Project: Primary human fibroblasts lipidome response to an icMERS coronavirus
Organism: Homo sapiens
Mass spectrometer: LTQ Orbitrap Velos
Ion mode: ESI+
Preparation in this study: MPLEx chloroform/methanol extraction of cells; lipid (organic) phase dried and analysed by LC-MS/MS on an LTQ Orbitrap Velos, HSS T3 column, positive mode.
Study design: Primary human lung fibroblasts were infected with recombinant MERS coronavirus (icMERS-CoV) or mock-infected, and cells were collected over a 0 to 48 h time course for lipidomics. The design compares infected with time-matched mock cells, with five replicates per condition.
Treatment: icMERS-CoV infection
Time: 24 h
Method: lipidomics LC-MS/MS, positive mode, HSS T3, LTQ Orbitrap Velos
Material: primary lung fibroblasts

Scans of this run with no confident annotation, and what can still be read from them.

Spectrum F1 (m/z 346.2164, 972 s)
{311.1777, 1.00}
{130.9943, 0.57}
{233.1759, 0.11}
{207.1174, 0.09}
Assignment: Best ion formula, uncertain: C24H28NO+. This scan alone may not settle the call.

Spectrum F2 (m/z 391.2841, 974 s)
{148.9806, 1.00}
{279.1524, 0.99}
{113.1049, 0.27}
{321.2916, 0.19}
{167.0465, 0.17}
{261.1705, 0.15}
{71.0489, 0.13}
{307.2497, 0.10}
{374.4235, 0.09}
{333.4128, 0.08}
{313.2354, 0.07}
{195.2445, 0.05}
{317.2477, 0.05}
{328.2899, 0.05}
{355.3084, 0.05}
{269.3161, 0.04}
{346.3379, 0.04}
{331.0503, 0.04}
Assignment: C24H39O4+; most likely C24H38O4 as [M+H]+. No structure assigned. Much of the strong signal is not assigned to this ion.

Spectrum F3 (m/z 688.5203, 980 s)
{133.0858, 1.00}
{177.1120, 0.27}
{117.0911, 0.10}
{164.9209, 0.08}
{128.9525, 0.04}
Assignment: Fragments with one fitting formula: 133.0858 C6H13O3+, 117.0911 C6H13O2+. Formula: undetermined. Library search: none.

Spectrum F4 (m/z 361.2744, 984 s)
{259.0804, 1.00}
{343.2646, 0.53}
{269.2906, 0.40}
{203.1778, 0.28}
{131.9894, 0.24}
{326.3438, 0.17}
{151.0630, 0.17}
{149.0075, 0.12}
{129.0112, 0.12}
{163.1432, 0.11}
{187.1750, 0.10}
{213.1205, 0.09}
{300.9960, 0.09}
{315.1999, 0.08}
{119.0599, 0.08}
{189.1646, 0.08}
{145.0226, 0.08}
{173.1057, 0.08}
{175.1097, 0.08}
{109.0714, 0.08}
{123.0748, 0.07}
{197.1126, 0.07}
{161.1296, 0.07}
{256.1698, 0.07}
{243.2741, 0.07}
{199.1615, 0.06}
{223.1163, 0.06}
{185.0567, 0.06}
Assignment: Mass differences fit H2O to 343.2646. Fragments with one fitting formula: 119.0599 C7H7N2+. Formula: undetermined. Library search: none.

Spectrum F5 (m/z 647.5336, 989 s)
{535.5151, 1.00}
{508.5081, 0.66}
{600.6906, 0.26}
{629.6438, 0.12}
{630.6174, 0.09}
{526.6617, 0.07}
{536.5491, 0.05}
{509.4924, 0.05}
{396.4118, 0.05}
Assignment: Reads as inorganic or metal-containing ion. Confidence 0.65.

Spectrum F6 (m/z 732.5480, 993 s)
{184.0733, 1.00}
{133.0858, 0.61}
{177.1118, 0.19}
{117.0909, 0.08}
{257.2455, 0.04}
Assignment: Fragments with one fitting formula: 133.0858 C6H13O3+, 117.0909 C6H13O2+. Formula: undetermined. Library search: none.

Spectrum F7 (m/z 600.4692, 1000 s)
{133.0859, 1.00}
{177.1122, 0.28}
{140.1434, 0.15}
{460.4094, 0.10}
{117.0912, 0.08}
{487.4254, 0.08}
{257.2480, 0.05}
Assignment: [M+NH4]+ of C30H62O10; a weak lead is Polidocanol, CCCCCCCCCCCCOCCOCCOCCOCCOCCOCCOCCOCCOCCO or something close to it. Class: Organooxygen compounds. Confidence 0.60.
Annotated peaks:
117.0912 C6H13O2+
133.0859 C6H13O3+
177.1122 C8H17O4+
257.2480 C16H33O2+
Structure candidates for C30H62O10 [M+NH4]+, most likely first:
60% Polidocanol, CCCCCCCCCCCCOCCOCCOCCOCCOCCOCCOCCOCCOCCO
40% something else

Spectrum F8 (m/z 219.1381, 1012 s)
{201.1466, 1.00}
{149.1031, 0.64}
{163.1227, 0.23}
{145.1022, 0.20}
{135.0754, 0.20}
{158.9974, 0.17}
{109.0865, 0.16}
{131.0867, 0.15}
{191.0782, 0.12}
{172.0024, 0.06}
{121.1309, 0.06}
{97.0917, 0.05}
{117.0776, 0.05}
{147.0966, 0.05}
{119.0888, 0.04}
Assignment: The ion is C14H19O2+. This scan alone may not settle the call. Much of the strong signal is not assigned to this ion.

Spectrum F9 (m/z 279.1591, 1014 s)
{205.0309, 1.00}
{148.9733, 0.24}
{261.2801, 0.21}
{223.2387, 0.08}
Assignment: The ion is C16H23O4+. This scan alone may not settle the call. Much of the strong signal is not assigned to this ion.

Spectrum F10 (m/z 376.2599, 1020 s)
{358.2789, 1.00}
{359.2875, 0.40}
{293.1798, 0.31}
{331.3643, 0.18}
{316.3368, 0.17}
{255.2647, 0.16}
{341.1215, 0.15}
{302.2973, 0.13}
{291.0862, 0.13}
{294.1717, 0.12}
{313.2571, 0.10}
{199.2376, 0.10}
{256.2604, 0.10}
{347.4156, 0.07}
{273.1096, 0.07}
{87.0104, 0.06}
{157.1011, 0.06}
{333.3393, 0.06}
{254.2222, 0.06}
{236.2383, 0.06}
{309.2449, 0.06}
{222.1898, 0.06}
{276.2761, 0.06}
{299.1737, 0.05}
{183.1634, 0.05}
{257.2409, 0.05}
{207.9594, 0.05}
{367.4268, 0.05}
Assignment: Best ion formula, uncertain: C21H34N3O3+. This scan alone may not settle the call.

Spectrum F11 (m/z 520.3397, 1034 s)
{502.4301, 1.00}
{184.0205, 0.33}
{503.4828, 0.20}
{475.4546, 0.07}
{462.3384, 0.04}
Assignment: The ion is C26H51NO7P+. This scan alone may not settle the call. Much of the strong signal is not assigned to this ion.

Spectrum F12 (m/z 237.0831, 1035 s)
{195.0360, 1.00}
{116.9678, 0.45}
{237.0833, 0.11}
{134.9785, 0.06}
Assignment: Likely calcium adduct ion: CaC8H21O3S+. Confidence 0.93.

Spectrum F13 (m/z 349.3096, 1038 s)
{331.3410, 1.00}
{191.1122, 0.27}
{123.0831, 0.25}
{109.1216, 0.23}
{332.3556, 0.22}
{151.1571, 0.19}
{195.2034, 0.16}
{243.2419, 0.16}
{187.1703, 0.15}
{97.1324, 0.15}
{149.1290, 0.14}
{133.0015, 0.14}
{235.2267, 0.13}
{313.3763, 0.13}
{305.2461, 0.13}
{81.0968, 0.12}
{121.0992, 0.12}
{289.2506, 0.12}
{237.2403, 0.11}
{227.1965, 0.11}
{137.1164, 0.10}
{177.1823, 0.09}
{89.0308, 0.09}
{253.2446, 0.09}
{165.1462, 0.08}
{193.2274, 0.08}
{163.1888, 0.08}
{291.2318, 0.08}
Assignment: The ion is C23H41O2+. This scan alone may not settle the call. Much of the strong signal is not assigned to this ion.

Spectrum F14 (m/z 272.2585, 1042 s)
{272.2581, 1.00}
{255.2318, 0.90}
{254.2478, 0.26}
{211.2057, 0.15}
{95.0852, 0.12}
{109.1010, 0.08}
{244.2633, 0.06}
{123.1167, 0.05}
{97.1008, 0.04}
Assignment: C16H34NO2+; most likely C16H33NO2 as [M+H]+. No structure assigned. Class: Organonitrogen compounds. Confidence 0.96.
Annotated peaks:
95.0852 C7H11+
97.1008 C7H13+
109.1010 C8H13+
123.1167 C9H15+
211.2057 C14H27O+ (loss of C2H7NO)
244.2633 C15H34NO+ (loss of CO)
254.2478 C16H32NO+ (loss of H2O)
255.2318 C16H31O2+ (loss of NH3)
272.2581 precursor
Structure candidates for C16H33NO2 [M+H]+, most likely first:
30% Myristoyl Ethanolamide, CCCCCCCCCCCCCC(=O)NCCO
8% N-(3-hydroxypropyl)tridecanamide, CCCCCCCCCCCCC(=O)NCCCO
62% something else

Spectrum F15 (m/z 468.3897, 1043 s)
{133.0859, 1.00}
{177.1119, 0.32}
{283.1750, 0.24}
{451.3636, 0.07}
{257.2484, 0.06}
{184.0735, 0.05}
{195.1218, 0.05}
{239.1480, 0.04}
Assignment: [M+NH4]+ of C24H50O7; a weak lead is Hexaethylene glycol monododecyl ether, CCCCCCCCCCCCOCCOCCOCCOCCOCCOCCO or something close to it. Class: Organooxygen compounds. Confidence 0.52.
Annotated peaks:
195.1218 C8H19O5+
239.1480 C10H23O6+
257.2484 C16H33O2+
283.1750 C12H27O7+
451.3636 C24H51O7+ (loss of NH3)
Structure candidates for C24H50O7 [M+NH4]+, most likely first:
34% Hexaethylene glycol monododecyl ether, CCCCCCCCCCCCOCCOCCOCCOCCOCCOCCO
66% something else

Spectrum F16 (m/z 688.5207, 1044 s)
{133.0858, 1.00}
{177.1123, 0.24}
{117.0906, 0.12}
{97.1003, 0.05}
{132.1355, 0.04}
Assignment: [M+NH4]+ of C34H70O12; a weak lead is CCCCCCCCCCCCOCCOCCOCCOCCOCCOCCOCCOCCOCCOCCOCCO or something close to it. Confidence 0.68.
Annotated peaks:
97.1003 C7H13+
117.0906 C6H13O2+
133.0858 C6H13O3+
177.1123 C8H17O4+
Structure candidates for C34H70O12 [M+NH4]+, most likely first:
68% CCCCCCCCCCCCOCCOCCOCCOCCOCCOCCOCCOCCOCCOCCOCCO
32% something else

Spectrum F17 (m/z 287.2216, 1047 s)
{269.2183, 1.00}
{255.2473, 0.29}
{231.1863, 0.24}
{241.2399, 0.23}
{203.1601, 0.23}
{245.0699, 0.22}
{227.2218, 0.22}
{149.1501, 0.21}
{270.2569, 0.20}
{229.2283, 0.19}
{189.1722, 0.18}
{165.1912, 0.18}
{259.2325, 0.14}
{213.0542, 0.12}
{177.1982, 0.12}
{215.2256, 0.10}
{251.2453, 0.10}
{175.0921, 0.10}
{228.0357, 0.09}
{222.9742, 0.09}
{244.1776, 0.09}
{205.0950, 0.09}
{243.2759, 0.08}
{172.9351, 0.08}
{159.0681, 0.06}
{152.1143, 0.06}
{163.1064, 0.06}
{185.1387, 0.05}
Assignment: Best ion formula, uncertain: C16H31O4+. Much of the strong signal is not assigned to this ion.

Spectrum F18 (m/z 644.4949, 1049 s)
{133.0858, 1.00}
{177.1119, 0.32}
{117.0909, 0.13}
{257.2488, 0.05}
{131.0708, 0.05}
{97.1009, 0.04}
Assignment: [M+NH4]+ of C32H66O11; a weak lead is CCCCCCCCCCCCOCCOCCOCCOCCOCCOCCOCCOCCOCCOCCO or something close to it. Class: Organooxygen compounds. Confidence 0.55.
Annotated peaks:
97.1009 C7H13+
117.0909 C6H13O2+
131.0708 C6H11O3+
133.0858 C6H13O3+
177.1119 C8H17O4+
Structure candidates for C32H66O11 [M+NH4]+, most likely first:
55% CCCCCCCCCCCCOCCOCCOCCOCCOCCOCCOCCOCCOCCOCCO
45% something else

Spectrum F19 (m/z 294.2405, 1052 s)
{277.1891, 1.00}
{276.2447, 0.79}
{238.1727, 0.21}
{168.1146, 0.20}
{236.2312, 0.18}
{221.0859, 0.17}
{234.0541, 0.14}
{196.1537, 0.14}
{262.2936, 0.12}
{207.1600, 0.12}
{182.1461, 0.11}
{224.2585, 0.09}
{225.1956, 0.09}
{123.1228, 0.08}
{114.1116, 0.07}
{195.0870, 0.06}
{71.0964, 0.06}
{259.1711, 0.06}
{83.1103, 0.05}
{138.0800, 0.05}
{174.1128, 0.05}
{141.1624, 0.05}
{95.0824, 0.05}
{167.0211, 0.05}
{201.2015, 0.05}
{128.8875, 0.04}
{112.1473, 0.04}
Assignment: Best ion formula, uncertain: C16H33NNaO2+. This ion alone may not settle the call. Much of the strong signal is not assigned to this ion.
